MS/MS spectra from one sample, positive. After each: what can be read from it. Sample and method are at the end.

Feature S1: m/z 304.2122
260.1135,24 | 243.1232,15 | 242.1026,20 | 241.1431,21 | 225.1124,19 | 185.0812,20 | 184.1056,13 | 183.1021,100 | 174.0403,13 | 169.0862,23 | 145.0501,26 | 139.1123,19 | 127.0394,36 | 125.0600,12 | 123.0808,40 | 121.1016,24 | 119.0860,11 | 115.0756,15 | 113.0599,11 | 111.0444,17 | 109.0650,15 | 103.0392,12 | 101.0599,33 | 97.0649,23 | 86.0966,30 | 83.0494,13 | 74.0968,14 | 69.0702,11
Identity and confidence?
Ion formula probably C15H30NO5+. Another ion of the same compound would help confirm this. Confidence 0.85. Observed at 125 s.

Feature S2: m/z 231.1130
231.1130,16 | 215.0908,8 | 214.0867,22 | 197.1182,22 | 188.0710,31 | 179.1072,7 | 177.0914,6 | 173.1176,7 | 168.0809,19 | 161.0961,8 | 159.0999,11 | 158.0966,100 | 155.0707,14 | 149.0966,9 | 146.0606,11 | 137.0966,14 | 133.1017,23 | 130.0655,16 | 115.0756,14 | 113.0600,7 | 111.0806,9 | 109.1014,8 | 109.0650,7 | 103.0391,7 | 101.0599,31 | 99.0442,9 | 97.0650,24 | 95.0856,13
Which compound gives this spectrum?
[M+H]+ of C13H14N2O2, probably Tetrahydroharman-3-carboxylic acid, CC1NC(C(=O)O)Cc2c1[nH]c1ccccc21. Class: Harmala alkaloids. Confidence 0.82. Observed at 125 s.
Possible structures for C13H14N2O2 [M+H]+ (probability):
  Tetrahydroharman-3-carboxylic acid, CC1NC(C(=O)O)Cc2c1[nH]c1ccccc21: 0.82
  CC1c2c([nH]c3ccccc23)CNC1C(=O)O: 0.06
  none of these: 0.12

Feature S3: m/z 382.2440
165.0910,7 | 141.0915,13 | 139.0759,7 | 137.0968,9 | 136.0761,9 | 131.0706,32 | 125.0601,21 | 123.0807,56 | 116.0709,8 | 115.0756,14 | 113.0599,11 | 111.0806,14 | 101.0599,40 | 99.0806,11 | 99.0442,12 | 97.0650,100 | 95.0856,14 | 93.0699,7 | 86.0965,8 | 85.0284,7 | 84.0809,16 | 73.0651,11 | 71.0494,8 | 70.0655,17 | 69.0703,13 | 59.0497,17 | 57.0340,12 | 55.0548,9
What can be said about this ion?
C17H36NO8+; most likely C17H32O8 as [M+NH4]+. No structure assigned. Confidence 0.78. Observed at 121 s.

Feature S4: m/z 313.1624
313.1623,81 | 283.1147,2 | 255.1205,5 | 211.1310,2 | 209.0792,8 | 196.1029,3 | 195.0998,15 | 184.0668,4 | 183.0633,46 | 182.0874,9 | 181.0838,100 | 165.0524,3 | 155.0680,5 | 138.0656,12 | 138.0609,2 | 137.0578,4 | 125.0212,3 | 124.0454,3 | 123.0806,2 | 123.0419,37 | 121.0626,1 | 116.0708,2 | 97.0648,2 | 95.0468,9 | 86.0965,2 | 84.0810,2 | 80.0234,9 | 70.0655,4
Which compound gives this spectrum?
C14H26NaO6+; most likely C14H26O6 as [M+Na]+. No structure assigned. Confidence 0.88. Observed at 117 s.

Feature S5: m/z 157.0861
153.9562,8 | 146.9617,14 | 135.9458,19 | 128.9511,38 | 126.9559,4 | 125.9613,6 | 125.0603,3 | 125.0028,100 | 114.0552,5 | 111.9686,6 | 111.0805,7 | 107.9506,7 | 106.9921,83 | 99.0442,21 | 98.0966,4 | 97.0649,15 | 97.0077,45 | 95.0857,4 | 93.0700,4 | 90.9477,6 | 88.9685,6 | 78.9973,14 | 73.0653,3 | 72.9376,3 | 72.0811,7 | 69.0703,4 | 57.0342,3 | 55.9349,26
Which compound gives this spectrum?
Ion formula probably C8H13O3+. Much of the strong signal is not assigned to this ion. Observed at 120 s.

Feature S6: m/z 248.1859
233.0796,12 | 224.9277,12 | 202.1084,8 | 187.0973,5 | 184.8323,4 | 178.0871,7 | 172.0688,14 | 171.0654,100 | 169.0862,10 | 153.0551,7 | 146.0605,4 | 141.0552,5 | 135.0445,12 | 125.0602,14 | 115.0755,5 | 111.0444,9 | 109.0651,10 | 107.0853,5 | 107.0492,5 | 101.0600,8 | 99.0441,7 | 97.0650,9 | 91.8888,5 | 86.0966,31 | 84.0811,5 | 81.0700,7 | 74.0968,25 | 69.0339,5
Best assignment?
Ion formula probably C12H26NO4+. The call may need more than this one scan. Observed at 118 s.

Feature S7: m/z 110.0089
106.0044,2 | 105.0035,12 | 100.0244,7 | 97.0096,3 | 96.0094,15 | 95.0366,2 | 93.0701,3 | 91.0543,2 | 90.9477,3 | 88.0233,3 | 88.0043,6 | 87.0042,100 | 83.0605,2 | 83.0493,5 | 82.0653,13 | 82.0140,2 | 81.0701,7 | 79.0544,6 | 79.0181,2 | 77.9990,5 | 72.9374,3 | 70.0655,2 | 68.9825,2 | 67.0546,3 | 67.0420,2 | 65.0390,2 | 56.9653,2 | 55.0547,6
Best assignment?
Reads as magnesium adduct ion (MgC3H4NO2+). Confidence 0.94. Observed at 122 s.

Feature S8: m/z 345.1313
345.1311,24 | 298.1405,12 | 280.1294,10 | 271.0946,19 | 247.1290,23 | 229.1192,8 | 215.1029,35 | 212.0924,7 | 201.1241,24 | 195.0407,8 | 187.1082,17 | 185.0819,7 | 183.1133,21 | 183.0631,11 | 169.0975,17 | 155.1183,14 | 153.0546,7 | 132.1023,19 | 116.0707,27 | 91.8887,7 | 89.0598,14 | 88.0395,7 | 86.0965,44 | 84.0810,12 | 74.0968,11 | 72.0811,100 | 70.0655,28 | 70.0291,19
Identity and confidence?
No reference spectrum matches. Candidate ion formulas, none certain: C15H17N6O4+ 0.34. Fragments with one fitting formula: 169.0975 C8H13N2O2+, 155.1183 C8H15N2O+, 132.1023 C6H14NO2+, 116.0707 C5H10NO2+, 86.0965 C5H12N+, 72.0811 C4H10N+, 70.0655 C4H8N+, 70.0291 C3H4NO+. Often a marker: 86.0965 (leucine or isoleucine immonium), 70.0655 (proline immonium); isomers are possible. Observed at 123 s.

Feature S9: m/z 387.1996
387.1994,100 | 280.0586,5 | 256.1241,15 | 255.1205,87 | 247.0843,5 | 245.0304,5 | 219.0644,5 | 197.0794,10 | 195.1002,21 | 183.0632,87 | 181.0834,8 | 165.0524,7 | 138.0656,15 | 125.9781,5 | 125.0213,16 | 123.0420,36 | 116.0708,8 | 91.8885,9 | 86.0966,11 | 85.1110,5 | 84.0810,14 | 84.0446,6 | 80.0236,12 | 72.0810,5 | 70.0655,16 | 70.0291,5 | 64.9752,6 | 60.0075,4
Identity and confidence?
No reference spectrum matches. No confident formula. Fragments with one fitting formula: 116.0708 C5H10NO2+, 86.0966 C5H12N+, 84.0810 C5H10N+, 84.0446 C4H6NO+, 72.0810 C4H10N+, 70.0655 C4H8N+, 70.0291 C3H4NO+. Often a marker: 84.0810 (lysine or pipecolate immonium), 70.0655 (proline immonium); isomers are possible. Observed at 121 s.

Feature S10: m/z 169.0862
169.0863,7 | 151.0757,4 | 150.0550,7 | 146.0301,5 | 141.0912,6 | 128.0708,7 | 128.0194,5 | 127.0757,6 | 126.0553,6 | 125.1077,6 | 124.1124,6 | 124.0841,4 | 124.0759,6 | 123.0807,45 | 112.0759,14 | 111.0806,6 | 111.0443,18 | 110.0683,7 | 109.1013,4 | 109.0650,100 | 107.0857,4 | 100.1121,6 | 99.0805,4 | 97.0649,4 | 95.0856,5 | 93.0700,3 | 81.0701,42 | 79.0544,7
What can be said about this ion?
C9H13O3+; most likely C9H12O3 as [M+H]+. No structure assigned. Confidence 0.82. Observed at 122 s.
Possible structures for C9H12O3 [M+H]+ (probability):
  3-methyl-2-(3-oxobutyl)-2H-furan-5-one, CC(=O)CCC1OC(=O)C=C1C: 0.13
  3,5-dimethyl-5-(2-oxopropyl)furan-2-one, CC(=O)CC1(C)C=C(C)C(=O)O1: 0.05
  CC(=O)CCC1=C(C)COC1=O (in silico): 0.04
  none of these: 0.78

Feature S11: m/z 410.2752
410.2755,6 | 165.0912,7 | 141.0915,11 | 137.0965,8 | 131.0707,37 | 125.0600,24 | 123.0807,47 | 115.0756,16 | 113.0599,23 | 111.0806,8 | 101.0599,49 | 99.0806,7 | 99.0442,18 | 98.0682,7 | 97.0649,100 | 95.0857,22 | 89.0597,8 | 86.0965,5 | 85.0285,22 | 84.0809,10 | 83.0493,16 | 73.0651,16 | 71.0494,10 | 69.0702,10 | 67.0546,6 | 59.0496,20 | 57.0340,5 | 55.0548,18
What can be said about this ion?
C19H40NO8+; most likely C19H36O8 as [M+NH4]+. No structure assigned. Confidence 0.81. Observed at 120 s.

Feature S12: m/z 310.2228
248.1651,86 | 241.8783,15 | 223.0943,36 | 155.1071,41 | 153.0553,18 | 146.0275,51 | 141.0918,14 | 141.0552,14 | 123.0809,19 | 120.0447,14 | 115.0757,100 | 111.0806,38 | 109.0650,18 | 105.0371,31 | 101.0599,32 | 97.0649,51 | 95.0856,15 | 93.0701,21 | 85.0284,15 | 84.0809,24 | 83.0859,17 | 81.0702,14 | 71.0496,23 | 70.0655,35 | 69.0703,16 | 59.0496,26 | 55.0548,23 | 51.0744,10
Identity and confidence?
Ion formula probably C14H32NO6+. Confidence 0.81. Observed at 124 s.

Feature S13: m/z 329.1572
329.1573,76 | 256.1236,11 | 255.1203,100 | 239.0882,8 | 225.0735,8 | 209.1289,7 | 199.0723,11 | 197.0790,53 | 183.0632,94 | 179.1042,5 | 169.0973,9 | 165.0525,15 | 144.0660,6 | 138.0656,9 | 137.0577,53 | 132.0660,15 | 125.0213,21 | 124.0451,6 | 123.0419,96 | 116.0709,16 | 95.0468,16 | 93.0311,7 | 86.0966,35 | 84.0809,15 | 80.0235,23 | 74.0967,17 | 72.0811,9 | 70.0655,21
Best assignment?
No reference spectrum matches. No confident formula. Fragments with one fitting formula: 144.0660 C6H10NO3+, 132.0660 C5H10NO3+, 116.0709 C5H10NO2+, 86.0966 C5H12N+, 84.0809 C5H10N+, 74.0967 C4H12N+, 72.0811 C4H10N+, 70.0655 C4H8N+. Often a marker: 86.0966 (leucine or isoleucine immonium), 70.0655 (proline immonium); isomers are possible. Observed at 123 s.

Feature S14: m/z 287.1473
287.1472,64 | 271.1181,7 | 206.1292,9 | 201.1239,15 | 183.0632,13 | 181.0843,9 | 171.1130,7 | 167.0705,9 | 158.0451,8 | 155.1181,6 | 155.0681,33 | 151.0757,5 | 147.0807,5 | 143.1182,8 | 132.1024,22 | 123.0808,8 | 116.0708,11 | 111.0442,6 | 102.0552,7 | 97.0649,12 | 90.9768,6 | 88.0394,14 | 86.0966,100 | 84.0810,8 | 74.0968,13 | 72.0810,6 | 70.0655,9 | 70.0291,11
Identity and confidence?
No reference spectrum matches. Candidate ion formulas, none certain: C10H19N6O4+ 0.09. Fragments with one fitting formula: 132.1024 C6H14NO2+, 116.0708 C5H10NO2+, 97.0649 C6H9O+, 88.0394 C3H6NO2+, 86.0966 C5H12N+, 74.0968 C4H12N+, 70.0655 C4H8N+, 70.0291 C3H4NO+. Often a marker: 86.0966 (leucine or isoleucine immonium); isomers are possible. Observed at 125 s.

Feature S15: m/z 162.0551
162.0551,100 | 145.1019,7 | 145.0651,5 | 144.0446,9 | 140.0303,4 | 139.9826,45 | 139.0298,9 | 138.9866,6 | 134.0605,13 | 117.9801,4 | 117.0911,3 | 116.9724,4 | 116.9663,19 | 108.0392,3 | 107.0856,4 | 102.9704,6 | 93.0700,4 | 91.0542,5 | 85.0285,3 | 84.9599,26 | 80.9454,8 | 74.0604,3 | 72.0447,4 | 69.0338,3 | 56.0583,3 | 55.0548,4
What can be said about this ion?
Ion formula probably C9H8NO2+. Observed at 119 s.

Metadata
Organism or sample type: Mus musculus
Mass spectrometer: Q Exactive
Material: feces
Treatment: mono-colonized with Paraprevotella clara
Project: Mono-Colonized GF Reporter Mice
